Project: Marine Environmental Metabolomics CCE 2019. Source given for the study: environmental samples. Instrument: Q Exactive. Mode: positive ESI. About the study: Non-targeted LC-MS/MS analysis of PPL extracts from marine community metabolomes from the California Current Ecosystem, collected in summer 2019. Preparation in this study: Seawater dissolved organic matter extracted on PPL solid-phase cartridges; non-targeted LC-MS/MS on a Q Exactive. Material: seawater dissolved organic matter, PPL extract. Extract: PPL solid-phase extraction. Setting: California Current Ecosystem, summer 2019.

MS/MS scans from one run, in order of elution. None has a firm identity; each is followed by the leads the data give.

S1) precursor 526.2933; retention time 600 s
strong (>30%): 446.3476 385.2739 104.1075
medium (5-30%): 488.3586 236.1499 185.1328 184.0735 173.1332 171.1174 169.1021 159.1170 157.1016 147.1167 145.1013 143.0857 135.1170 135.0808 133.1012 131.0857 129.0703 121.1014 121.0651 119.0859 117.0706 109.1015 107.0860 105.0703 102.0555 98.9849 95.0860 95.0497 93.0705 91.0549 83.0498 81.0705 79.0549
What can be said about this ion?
Ion formula probably C27H45NO7P+.
Fragment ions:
- 185.1328 C14H17+
- 184.0735 C5H15NO4P+
- 173.1332 C13H17+
- 171.1174 C13H15+
- 169.1021 C13H13+
- 159.1170 C12H15+
- 157.1016 C12H13+
- 147.1167 C11H15+
- 143.0857 C11H11+
- 135.1170 C10H15+
- 135.0808 C9H11O+
- 131.0857 C10H11+
- 129.0703 C10H9+
- 121.1014 C9H13+
- 121.0651 C8H9O+
- 119.0859 C9H11+
- 117.0706 C9H9+
- 109.1015 C8H13+
- 107.0860 C8H11+
- 105.0703 C8H9+
- 104.1075 C5H14NO+
- 102.0555 C4H8NO2+
- 98.9849 H4O4P+
- 95.0860 C7H11+
- 95.0497 C6H7O+
- 93.0705 C7H9+
- 91.0549 C7H7+
- 83.0498 C5H7O+
- 81.0705 C6H9+
- 79.0549 C6H7+

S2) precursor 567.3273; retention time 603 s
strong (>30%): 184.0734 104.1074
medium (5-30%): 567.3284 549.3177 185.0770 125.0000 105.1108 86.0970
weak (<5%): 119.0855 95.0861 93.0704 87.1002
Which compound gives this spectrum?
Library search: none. Candidate ion formulas, none certain: C29H47N2O9+ (score 0.88, explains 80%). Under C29H47N2O9+: main product ions: 549.3177 C29H45N2O8+, 104.1074 C5H14NO+, 86.0970 C5H12N+.

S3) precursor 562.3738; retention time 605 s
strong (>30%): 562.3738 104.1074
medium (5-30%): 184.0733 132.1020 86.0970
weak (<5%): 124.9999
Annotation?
Ion formula probably C32H52NO7+. This scan alone may not settle the call.
Fragment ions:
- 562.3738 precursor
- 184.0733 C9H12O4+•
- 132.1020 C6H14NO2+
- 104.1074 C5H14NO+
- 86.0970 C5H12N+

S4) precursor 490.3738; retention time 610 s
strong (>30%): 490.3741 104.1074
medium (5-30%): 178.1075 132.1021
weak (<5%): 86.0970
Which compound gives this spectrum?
Likely LDGCC 16:0, CCCCCCCCCCCCCCCC(=O)OCC(O)COC(OCC[N+](C)(C)C)C(=O)[O-] or a close isomer (C26H51NO7, [M+H]+).
Fragment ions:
- 490.3741 precursor
- 178.1075 C7H16NO4+
- 132.1021 C6H14NO2+
- 104.1074 C5H14NO+
- 86.0970 C5H12N+
Candidates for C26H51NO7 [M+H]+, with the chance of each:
- LDGCC 16:0, CCCCCCCCCCCCCCCC(=O)OCC(O)COC(OCC[N+](C)(C)C)C(=O)[O-], p=0.84
- other, p=0.16

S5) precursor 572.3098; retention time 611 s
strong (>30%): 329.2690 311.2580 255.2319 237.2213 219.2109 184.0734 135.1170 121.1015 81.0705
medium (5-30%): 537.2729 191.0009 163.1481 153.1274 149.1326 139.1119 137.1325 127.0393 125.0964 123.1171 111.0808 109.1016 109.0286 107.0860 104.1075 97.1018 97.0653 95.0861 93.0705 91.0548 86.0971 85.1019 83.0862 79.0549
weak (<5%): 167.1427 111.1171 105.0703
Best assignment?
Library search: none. No confident formula. Low-mass fragments fit 149.1326 C11H17+, 139.1119 C9H15O+, 137.1325 C10H17+, 135.1170 C10H15+, 127.0393 C6H7O3+, 125.0964 C8H13O+, 123.1171 C9H15+, 121.1015 C9H13+, 111.0808 C7H11O+, 109.1016 C8H13+, 109.0286 C6H5O2+, 107.0860 C8H11+, 104.1075 C5H14NO+, 97.1018 C7H13+, 97.0653 C6H9O+, 95.0861 C7H11+, 93.0705 C7H9+, 91.0548 C7H7+, 86.0971 C5H12N+, 85.1019 C6H13+, 83.0862 C6H11+, 81.0705 C6H9+, 79.0549 C6H7+.

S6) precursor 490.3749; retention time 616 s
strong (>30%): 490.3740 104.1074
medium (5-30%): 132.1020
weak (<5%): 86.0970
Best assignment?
Likely LDGCC 16:0, CCCCCCCCCCCCCCCC(=O)OCC(O)COC(OCC[N+](C)(C)C)C(=O)[O-] or a close isomer (C26H51NO7, [M+H]+).
Fragment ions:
- 490.3740 precursor
- 132.1020 C6H14NO2+
- 104.1074 C5H14NO+
Candidates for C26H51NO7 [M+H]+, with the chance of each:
- LDGCC 16:0, CCCCCCCCCCCCCCCC(=O)OCC(O)COC(OCC[N+](C)(C)C)C(=O)[O-], p=0.84
- other, p=0.16

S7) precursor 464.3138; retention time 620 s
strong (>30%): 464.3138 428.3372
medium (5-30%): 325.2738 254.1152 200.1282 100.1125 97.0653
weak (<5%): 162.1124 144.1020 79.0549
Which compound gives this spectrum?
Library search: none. No confident formula. Low-mass fragments fit 100.1125 C6H14N+, 97.0653 C6H9O+.

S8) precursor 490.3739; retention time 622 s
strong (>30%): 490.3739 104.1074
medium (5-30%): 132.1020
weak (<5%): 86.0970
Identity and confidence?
Likely LDGCC 16:0, CCCCCCCCCCCCCCCC(=O)OCC(O)COC(OCC[N+](C)(C)C)C(=O)[O-] or a close isomer (C26H51NO7, [M+H]+).
Fragment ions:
- 490.3739 precursor
- 132.1020 C6H14NO2+
- 104.1074 C5H14NO+
Candidates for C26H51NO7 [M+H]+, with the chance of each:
- LDGCC 16:0, CCCCCCCCCCCCCCCC(=O)OCC(O)COC(OCC[N+](C)(C)C)C(=O)[O-], p=0.84
- other, p=0.16
